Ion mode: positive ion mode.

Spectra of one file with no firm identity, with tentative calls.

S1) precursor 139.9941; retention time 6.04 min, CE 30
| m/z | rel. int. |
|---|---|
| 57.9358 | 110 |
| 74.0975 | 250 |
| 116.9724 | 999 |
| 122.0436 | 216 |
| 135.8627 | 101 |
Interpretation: Likely inorganic or metal-containing ion.

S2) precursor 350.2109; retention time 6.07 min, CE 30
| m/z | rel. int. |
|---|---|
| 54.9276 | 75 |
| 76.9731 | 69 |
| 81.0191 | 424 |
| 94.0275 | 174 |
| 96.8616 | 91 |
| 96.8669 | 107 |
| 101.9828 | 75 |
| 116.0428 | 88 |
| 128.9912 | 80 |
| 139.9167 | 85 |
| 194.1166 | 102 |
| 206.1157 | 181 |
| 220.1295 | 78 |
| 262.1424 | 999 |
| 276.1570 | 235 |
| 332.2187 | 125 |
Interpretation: Best ion formula, uncertain: C18H33KNO3+. This ion alone may not settle the call.

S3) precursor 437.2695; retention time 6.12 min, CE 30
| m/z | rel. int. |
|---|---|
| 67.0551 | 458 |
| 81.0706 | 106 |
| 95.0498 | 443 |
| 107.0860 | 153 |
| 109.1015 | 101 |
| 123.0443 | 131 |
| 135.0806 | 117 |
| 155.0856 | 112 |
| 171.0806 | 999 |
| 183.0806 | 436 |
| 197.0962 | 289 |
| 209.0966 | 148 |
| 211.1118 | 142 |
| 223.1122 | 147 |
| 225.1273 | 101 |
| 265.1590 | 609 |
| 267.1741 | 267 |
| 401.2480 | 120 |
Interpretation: Ion C28H37O4+, likely [M+H]+ of C28H36O4; structure open. Class: Steroids and steroid derivatives.
Candidates for C28H36O4 [M+H]+, with the chance of each: CC1=C(CO)C(=O)OC(C(C)C2CCC3C4C=CC5=CC=CC(=O)C5(C)C4CCC23C)C1, p=0.18; CC1=C(CO)C(=O)OC(C(C)C2CCC3C4C=CC5=CC(=O)C=CC5(C)C4CCC23C)C1 (in silico), p=0.07; none of these, p=0.75
Annotated peaks: 223.1122 C16H15O+; 209.0966 C15H13O+; 197.0962 C14H13O+; 183.0806 C13H11O+; 171.0806 C12H11O+; 155.0856 C12H11+; 135.0806 C9H11O+; 123.0443 C7H7O2+; 109.1015 C8H13+; 107.0860 C8H11+; 95.0498 C6H7O+; 81.0706 C6H9+; 67.0551 C5H7+

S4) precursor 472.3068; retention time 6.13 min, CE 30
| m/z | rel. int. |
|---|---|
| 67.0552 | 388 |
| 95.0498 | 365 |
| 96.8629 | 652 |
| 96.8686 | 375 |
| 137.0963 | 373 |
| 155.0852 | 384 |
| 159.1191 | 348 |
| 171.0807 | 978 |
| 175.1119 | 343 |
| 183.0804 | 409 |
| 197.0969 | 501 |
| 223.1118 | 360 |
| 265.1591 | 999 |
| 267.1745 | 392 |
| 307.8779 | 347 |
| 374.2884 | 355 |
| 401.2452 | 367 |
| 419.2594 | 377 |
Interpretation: Best ion formula, uncertain: C28H42NO5+.

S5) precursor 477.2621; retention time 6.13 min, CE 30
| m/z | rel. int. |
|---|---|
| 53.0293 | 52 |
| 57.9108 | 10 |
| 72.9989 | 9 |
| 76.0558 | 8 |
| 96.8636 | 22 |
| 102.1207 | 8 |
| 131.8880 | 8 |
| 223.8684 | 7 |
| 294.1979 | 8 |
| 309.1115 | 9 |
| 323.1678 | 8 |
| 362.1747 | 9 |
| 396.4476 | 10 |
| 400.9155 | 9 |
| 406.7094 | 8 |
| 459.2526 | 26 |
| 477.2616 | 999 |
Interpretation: Best ion formula, uncertain: C28H38NaO5+. This ion alone may not settle the call.

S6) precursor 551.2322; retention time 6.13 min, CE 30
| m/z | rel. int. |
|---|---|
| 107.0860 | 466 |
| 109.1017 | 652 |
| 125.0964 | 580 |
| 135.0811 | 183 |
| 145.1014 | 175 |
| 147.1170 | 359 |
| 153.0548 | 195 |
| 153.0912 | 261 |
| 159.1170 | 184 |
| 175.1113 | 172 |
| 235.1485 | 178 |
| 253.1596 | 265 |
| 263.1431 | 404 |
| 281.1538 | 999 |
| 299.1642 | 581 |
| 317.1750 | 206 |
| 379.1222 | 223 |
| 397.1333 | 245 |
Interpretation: Ion C28H39O9S+, likely [M+H]+ of C28H38O9S; structure open. Class: Steroids and steroid derivatives.
Annotated peaks: 397.1333 C19H25O7S+; 379.1222 C19H23O6S+; 253.1596 C18H21O+; 235.1485 C18H19+; 159.1170 C12H15+; 153.0912 C9H13O2+; 153.0548 C8H9O3+; 147.1170 C11H15+; 145.1014 C11H13+; 135.0811 C9H11O+; 125.0964 C8H13O+; 109.1017 C8H13+; 107.0860 C8H11+

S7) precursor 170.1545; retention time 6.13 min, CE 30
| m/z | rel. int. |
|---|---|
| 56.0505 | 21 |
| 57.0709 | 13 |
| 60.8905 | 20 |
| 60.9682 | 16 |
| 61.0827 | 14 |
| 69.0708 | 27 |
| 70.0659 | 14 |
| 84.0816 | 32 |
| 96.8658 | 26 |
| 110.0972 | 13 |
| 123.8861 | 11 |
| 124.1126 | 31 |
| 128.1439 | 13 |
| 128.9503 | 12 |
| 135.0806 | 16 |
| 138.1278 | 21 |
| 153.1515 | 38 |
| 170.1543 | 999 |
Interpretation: Ion C10H20NO+, likely [M+H]+ of C10H19NO; structure open.

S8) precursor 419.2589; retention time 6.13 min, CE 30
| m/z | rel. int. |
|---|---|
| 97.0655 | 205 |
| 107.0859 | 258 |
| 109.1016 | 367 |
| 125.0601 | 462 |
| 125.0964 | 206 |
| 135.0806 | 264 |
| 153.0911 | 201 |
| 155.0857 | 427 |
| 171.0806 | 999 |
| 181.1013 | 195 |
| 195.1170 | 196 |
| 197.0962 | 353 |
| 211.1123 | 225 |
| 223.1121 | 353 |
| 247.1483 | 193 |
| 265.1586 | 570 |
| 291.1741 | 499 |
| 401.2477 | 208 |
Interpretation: Best ion formula, uncertain: C28H35O3+.
Candidates for C28H38O5 [M+H-2H2O]+, with the chance of each: withanolide B, CC1=C(C)C(=O)OC(C(C)C2CCC3C4C5OC5C5(O)CC=CC(=O)C5(C)C4CCC23C)C1, p=0.20; none of these, p=0.80
Annotated peaks: 223.1121 C16H15O+; 211.1123 C15H15O+; 197.0962 C14H13O+; 195.1170 C15H15+; 181.1013 C14H13+; 171.0806 C12H11O+; 155.0857 C12H11+; 153.0911 C9H13O2+; 135.0806 C9H11O+; 125.0964 C8H13O+; 125.0601 C7H9O2+; 109.1016 C8H13+; 107.0859 C8H11+; 97.0655 C6H9O+

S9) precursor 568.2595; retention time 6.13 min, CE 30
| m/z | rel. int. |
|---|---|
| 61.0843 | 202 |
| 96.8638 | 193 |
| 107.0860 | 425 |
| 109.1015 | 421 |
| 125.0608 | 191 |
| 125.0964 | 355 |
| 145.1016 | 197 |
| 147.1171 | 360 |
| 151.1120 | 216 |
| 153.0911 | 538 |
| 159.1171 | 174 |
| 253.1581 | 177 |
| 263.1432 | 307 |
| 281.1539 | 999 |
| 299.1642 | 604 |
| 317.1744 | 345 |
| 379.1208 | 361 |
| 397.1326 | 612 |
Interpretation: Ion formula C28H42NO9S+; adduct and structure open. This ion alone may not settle the call.

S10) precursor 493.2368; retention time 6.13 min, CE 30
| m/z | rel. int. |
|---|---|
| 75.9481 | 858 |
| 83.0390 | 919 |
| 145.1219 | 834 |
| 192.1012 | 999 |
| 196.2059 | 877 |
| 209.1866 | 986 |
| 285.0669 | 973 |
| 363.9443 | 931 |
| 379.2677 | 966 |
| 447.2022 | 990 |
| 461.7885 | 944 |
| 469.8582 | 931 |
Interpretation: Best ion formula, uncertain: C28H38KO5+. This ion alone may not settle the call.

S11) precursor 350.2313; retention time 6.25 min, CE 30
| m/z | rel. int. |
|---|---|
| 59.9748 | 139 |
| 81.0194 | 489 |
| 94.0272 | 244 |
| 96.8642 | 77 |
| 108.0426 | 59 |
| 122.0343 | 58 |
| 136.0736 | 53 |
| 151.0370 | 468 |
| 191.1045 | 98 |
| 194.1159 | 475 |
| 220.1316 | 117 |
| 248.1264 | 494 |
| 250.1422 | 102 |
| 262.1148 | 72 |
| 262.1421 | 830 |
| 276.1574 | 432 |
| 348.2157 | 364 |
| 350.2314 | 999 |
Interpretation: Best ion formula, uncertain: C18H33NNaO4+.
Annotated peaks: 350.2314 C18H33NNaO4+ (precursor); 276.1574 C14H23NNaO3+ (loss of C4H10O); 262.1421 C13H21NNaO3+ (loss of C5H12O); 250.1422 C12H21NNaO3+; 248.1264 C12H19NNaO3+; 220.1316 C11H19NNaO2+; 194.1159 C9H17NNaO2+; 191.1045 C10H16NaO2+; 151.0370 C6H8NaO3+; 136.0736 C6H11NNaO+; 108.0426 C4H7NNaO+; 94.0272 C3H5NNaO+; 81.0194 CH5O4+

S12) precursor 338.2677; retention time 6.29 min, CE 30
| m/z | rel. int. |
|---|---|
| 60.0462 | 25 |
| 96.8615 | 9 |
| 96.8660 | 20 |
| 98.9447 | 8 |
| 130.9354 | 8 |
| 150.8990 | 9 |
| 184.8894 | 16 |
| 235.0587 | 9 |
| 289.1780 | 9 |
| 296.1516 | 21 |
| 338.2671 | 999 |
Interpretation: Ion formula C18H37NNaO3+; adduct and structure open. This ion alone may not settle the call.

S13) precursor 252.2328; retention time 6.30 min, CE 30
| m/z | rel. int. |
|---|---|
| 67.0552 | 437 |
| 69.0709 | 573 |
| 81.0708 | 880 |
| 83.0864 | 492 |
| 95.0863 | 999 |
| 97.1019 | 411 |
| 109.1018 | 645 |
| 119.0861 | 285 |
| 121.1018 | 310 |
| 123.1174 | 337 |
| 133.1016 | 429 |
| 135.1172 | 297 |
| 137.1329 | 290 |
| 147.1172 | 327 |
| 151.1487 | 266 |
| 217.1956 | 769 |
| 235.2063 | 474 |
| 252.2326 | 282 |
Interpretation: Tentatively the lipid FA 16:2 amide (C16H29NO, [M+H]+).
Annotated peaks: 252.2326 C16H30NO+ (precursor); 235.2063 C16H27O+ (loss of NH3); 217.1956 C16H25+ (loss of H2O + NH3); 151.1487 C11H19+; 137.1329 C10H17+; 135.1172 C10H15+; 133.1016 C10H13+; 123.1174 C9H15+; 121.1018 C9H13+; 119.0861 C9H11+; 109.1018 C8H13+; 97.1019 C7H13+; 95.0863 C7H11+; 83.0864 C6H11+; 81.0708 C6H9+; 69.0709 C5H9+; 67.0552 C5H7+

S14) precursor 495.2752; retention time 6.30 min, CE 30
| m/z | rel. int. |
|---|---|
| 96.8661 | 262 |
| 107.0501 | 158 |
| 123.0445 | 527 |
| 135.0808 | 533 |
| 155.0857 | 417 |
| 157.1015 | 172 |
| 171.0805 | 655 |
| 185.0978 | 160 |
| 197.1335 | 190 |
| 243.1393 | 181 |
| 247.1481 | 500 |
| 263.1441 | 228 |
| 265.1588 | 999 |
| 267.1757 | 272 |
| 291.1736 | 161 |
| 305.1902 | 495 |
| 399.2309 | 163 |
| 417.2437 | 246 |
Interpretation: Best ion formula, uncertain: C30H39O6+.
Annotated peaks: 417.2437 C28H33O3+ (loss of C2H6O3); 267.1757 C19H23O+; 263.1441 C19H19O+; 243.1393 C16H19O2+; 197.1335 C15H17+; 185.0978 C13H13O+; 171.0805 C12H11O+; 157.1015 C12H13+; 155.0857 C12H11+; 135.0808 C9H11O+; 123.0445 C7H7O2+; 107.0501 C7H7O+

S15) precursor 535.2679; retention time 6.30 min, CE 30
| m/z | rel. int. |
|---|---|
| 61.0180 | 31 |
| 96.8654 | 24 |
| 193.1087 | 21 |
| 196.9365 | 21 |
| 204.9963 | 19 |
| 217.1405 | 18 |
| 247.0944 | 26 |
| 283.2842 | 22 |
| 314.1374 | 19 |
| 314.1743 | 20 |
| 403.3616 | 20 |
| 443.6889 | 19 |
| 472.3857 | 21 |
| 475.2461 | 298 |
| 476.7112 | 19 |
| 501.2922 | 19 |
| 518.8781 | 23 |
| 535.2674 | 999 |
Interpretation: Best ion formula, uncertain: C30H40NaO7+.
